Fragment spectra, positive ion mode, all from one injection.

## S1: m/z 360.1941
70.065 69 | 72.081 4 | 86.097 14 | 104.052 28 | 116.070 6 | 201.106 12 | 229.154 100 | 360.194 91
Ion C16H30N3O4S+, likely [M+H]+ of C16H29N3O4S; structure open. It comes off at 1.0 min.
Possible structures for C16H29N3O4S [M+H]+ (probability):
- 20% Met-Pro-Leu, CSCCC(N)C(=O)N1CCCC1C(=O)NC(CC(C)C)C(=O)O
- 17% Met-Pro-Ile, CCC(C)C(NC(=O)C1CCCN1C(=O)C(N)CCSC)C(=O)O
- 63% none of these
Annotated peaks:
- 70.065 C4H8N+
- 86.097 C5H12N+
- 104.052 C4H10NS+
- 116.070 C5H10NO2+
- 201.106 C9H17N2OS+ (loss of C7H13NO3)
- 229.154 C11H21N2O3+ (loss of C5H9NOS)
- 360.194 C16H30N3O4S+ precursor

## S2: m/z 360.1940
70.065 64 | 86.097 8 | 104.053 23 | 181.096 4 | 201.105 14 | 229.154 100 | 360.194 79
Ion C16H30N3O4S+, likely [M+H]+ of C16H29N3O4S; structure open. Class: Carboxylic acids and derivatives. It comes off at 1.5 min.
Possible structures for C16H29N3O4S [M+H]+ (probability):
- 20% Met-Pro-Leu, CSCCC(N)C(=O)N1CCCC1C(=O)NC(CC(C)C)C(=O)O
- 17% Met-Pro-Ile, CCC(C)C(NC(=O)C1CCCN1C(=O)C(N)CCSC)C(=O)O
- 63% none of these
Annotated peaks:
- 70.065 C4H8N+
- 86.097 C5H12N+
- 104.053 C4H10NS+
- 201.105 C9H17N2OS+ (loss of C7H13NO3)
- 229.154 C11H21N2O3+ (loss of C5H9NOS)
- 360.194 C16H30N3O4S+ precursor

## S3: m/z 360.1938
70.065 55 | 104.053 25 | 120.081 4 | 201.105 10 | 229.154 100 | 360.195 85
Ion C16H30N3O4S+, likely [M+H]+ of C16H29N3O4S; structure open. It comes off at 1.3 min.
Possible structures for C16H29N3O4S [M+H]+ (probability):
- 20% Met-Pro-Leu, CSCCC(N)C(=O)N1CCCC1C(=O)NC(CC(C)C)C(=O)O
- 17% Met-Pro-Ile, CCC(C)C(NC(=O)C1CCCN1C(=O)C(N)CCSC)C(=O)O
- 63% none of these
Annotated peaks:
- 70.065 C4H8N+
- 104.053 C4H10NS+
- 120.081 C8H10N+
- 201.105 C9H17N2OS+ (loss of C7H13NO3)
- 229.154 C11H21N2O3+ (loss of C5H9NOS)
- 360.195 C16H30N3O4S+ precursor

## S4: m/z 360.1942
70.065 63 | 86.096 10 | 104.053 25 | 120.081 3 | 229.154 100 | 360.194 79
Ion C16H30N3O4S+, likely [M+H]+ of C16H29N3O4S; structure open. It comes off at 1.1 min.
Possible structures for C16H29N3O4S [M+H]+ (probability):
- 20% Met-Pro-Leu, CSCCC(N)C(=O)N1CCCC1C(=O)NC(CC(C)C)C(=O)O
- 17% Met-Pro-Ile, CCC(C)C(NC(=O)C1CCCN1C(=O)C(N)CCSC)C(=O)O
- 63% none of these
Annotated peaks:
- 70.065 C4H8N+
- 86.096 C5H12N+
- 104.053 C4H10NS+
- 229.154 C11H21N2O3+ (loss of C5H9NOS)
- 360.194 C16H30N3O4S+ precursor

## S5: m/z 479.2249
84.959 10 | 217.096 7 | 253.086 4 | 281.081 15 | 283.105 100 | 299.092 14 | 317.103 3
[M+Na]+ of C24H32N4O5; a weak lead is Mabetailiamide, CC(C)C1NC(=O)C2CCCN2C(=O)C(Cc2ccc(O)cc2)NC(=O)C2CCCN2C1=O or something close to it. Class: Carboxylic acids and derivatives. Another ion of the same compound would help confirm this. It comes off at 1.9 min.
Annotated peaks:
- 253.086 C16H13O3+
- 281.081 C17H13O4+ (loss of C7H19N4NaO)
- 299.092 C17H15O5+ (loss of C7H17N4Na)

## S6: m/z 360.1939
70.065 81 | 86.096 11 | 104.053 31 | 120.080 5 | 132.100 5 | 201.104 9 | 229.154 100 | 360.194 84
Ion C16H30N3O4S+, likely [M+H]+ of C16H29N3O4S; structure open. Class: Carboxylic acids and derivatives. It comes off at 1.1 min.
Possible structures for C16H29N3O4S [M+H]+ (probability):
- 20% Met-Pro-Leu, CSCCC(N)C(=O)N1CCCC1C(=O)NC(CC(C)C)C(=O)O
- 17% Met-Pro-Ile, CCC(C)C(NC(=O)C1CCCN1C(=O)C(N)CCSC)C(=O)O
- 63% none of these
Annotated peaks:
- 70.065 C4H8N+
- 86.096 C5H12N+
- 104.053 C4H10NS+
- 120.080 C8H10N+
- 132.100 C6H14NO2+
- 201.104 C9H17N2OS+ (loss of C7H13NO3)
- 229.154 C11H21N2O3+ (loss of C5H9NOS)
- 360.194 C16H30N3O4S+ precursor

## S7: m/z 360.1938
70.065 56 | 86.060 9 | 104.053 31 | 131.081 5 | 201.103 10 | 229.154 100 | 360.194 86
Ion C16H30N3O4S+, likely [M+H]+ of C16H29N3O4S; structure open. It comes off at 1.8 min.
Possible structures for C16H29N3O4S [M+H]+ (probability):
- 20% Met-Pro-Leu, CSCCC(N)C(=O)N1CCCC1C(=O)NC(CC(C)C)C(=O)O
- 17% Met-Pro-Ile, CCC(C)C(NC(=O)C1CCCN1C(=O)C(N)CCSC)C(=O)O
- 63% none of these
Annotated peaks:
- 70.065 C4H8N+
- 86.060 C4H8NO+
- 104.053 C4H10NS+
- 131.081 C5H11N2O2+
- 201.103 C9H17N2OS+ (loss of C7H13NO3)
- 229.154 C11H21N2O3+ (loss of C5H9NOS)
- 360.194 C16H30N3O4S+ precursor

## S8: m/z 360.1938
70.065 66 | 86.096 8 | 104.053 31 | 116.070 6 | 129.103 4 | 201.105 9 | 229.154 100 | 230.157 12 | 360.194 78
Ion C16H30N3O4S+, likely [M+H]+ of C16H29N3O4S; structure open. It comes off at 1.6 min.
Possible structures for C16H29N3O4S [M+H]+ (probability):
- 20% Met-Pro-Leu, CSCCC(N)C(=O)N1CCCC1C(=O)NC(CC(C)C)C(=O)O
- 17% Met-Pro-Ile, CCC(C)C(NC(=O)C1CCCN1C(=O)C(N)CCSC)C(=O)O
- 63% none of these
Annotated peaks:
- 70.065 C4H8N+
- 86.096 C5H12N+
- 104.053 C4H10NS+
- 116.070 C5H10NO2+
- 129.103 C6H13N2O+
- 201.105 C9H17N2OS+ (loss of C7H13NO3)
- 229.154 C11H21N2O3+ (loss of C5H9NOS)
- 360.194 C16H30N3O4S+ precursor

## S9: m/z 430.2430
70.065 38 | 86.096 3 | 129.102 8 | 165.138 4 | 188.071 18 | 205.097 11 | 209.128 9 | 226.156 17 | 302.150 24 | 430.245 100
[M+H]+ of C22H31N5O4; probably NCCCCC(N)C(=O)N1CCCC1C(=O)NC(Cc1c[nH]c2ccccc12)C(=O)O or a near isomer. Class: Carboxylic acids and derivatives. It comes off at 1.1 min.
Possible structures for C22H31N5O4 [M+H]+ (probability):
- 73% NCCCCC(N)C(=O)N1CCCC1C(=O)NC(Cc1c[nH]c2ccccc12)C(=O)O
- 27% none of these
Annotated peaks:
- 70.065 C4H8N+
- 86.096 C5H12N+
- 129.102 C6H13N2O+
- 165.138 C10H17N2+
- 188.071 C11H10NO2+
- 205.097 C11H13N2O2+
- 209.128 C11H17N2O2+
- 302.150 C16H20N3O3+ (loss of C6H12N2O)
- 430.245 C22H32N5O4+ precursor

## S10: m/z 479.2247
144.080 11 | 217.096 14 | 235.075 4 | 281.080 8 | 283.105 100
[M+Na]+ of C24H32N4O5; a weak lead is Mabetailiamide, CC(C)C1NC(=O)C2CCCN2C(=O)C(Cc2ccc(O)cc2)NC(=O)C2CCCN2C1=O or something close to it. Class: Carboxylic acids and derivatives. Another ion of the same compound would help confirm this. It comes off at 1.9 min.
Annotated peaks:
- 144.080 C10H10N+

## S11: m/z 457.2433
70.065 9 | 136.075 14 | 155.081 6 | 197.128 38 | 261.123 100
[M+H]+ of C24H32N4O5; a weak lead is Mabetailiamide, CC(C)C1NC(=O)C2CCCN2C(=O)C(Cc2ccc(O)cc2)NC(=O)C2CCCN2C1=O or something close to it. Class: Carboxylic acids and derivatives. It comes off at 1.9 min.
Possible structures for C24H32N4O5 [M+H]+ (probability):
- 59% Mabetailiamide, CC(C)C1NC(=O)C2CCCN2C(=O)C(Cc2ccc(O)cc2)NC(=O)C2CCCN2C1=O
- 41% none of these
Annotated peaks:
- 70.065 C4H8N+
- 136.075 C8H10NO+
- 155.081 C7H11N2O2+
- 197.128 C10H17N2O2+
- 261.123 C14H17N2O3+ (loss of C10H16N2O2)

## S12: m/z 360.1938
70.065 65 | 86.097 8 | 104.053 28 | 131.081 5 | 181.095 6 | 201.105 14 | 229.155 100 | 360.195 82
Ion C16H30N3O4S+, likely [M+H]+ of C16H29N3O4S; structure open. It comes off at 1.8 min.
Possible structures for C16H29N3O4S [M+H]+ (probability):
- 20% Met-Pro-Leu, CSCCC(N)C(=O)N1CCCC1C(=O)NC(CC(C)C)C(=O)O
- 17% Met-Pro-Ile, CCC(C)C(NC(=O)C1CCCN1C(=O)C(N)CCSC)C(=O)O
- 63% none of these
Annotated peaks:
- 70.065 C4H8N+
- 86.097 C5H12N+
- 104.053 C4H10NS+
- 131.081 C5H11N2O2+
- 201.105 C9H17N2OS+ (loss of C7H13NO3)
- 229.155 C11H21N2O3+ (loss of C5H9NOS)
- 360.195 C16H30N3O4S+ precursor

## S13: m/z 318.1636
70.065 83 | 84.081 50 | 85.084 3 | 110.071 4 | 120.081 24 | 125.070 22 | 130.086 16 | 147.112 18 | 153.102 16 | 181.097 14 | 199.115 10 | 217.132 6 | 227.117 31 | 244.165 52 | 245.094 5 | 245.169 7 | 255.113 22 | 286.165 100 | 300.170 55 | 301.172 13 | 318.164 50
Precursor loses C2H2O3 to 244.165. Fragments with one fitting formula: 84.081 C5H10N+, 70.065 C4H8N+. It comes off at 1.6 min.

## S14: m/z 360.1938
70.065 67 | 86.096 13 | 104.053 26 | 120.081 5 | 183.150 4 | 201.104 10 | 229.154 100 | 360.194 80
Ion C16H30N3O4S+, likely [M+H]+ of C16H29N3O4S; structure open. Class: Carboxylic acids and derivatives. It comes off at 1.3 min.
Possible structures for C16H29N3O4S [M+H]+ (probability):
- 20% Met-Pro-Leu, CSCCC(N)C(=O)N1CCCC1C(=O)NC(CC(C)C)C(=O)O
- 17% Met-Pro-Ile, CCC(C)C(NC(=O)C1CCCN1C(=O)C(N)CCSC)C(=O)O
- 63% none of these
Annotated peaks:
- 70.065 C4H8N+
- 86.096 C5H12N+
- 104.053 C4H10NS+
- 120.081 C8H10N+
- 201.104 C9H17N2OS+ (loss of C7H13NO3)
- 229.154 C11H21N2O3+ (loss of C5H9NOS)
- 360.194 C16H30N3O4S+ precursor

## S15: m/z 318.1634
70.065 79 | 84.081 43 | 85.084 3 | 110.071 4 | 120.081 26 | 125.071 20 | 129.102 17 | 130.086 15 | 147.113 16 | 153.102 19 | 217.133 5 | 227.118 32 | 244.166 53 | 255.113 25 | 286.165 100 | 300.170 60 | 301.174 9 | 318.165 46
Precursor loses C2H2O3 to 244.166. Fragments with one fitting formula: 120.081 C8H10N+, 84.081 C5H10N+, 70.065 C4H8N+. It comes off at 1.7 min.

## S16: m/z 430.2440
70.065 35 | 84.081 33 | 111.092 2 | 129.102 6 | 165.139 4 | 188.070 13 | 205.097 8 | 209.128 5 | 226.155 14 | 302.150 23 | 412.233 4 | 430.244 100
[M+H]+ of C22H31N5O4; probably NCCCCC(N)C(=O)N1CCCC1C(=O)NC(Cc1c[nH]c2ccccc12)C(=O)O or a near isomer. Class: Carboxylic acids and derivatives. It comes off at 1.2 min.
Possible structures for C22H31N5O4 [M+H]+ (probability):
- 75% NCCCCC(N)C(=O)N1CCCC1C(=O)NC(Cc1c[nH]c2ccccc12)C(=O)O
- 25% none of these
Annotated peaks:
- 70.065 C4H8N+
- 84.081 C5H10N+
- 111.092 C6H11N2+
- 129.102 C6H13N2O+
- 165.139 C10H17N2+
- 188.070 C11H10NO2+
- 205.097 C11H13N2O2+
- 209.128 C11H17N2O2+
- 226.155 C11H20N3O2+
- 302.150 C16H20N3O3+ (loss of C6H12N2O)
- 412.233 C22H30N5O3+ (loss of H2O)
- 430.244 C22H32N5O4+ precursor

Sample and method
Organism: Burkholderia multivorans
Mass spectrometer: impact II
This injection: extract: solid-phase extraction; treatment: untreated control; strain: CF2; medium: LB; time: 48 h
Dataset: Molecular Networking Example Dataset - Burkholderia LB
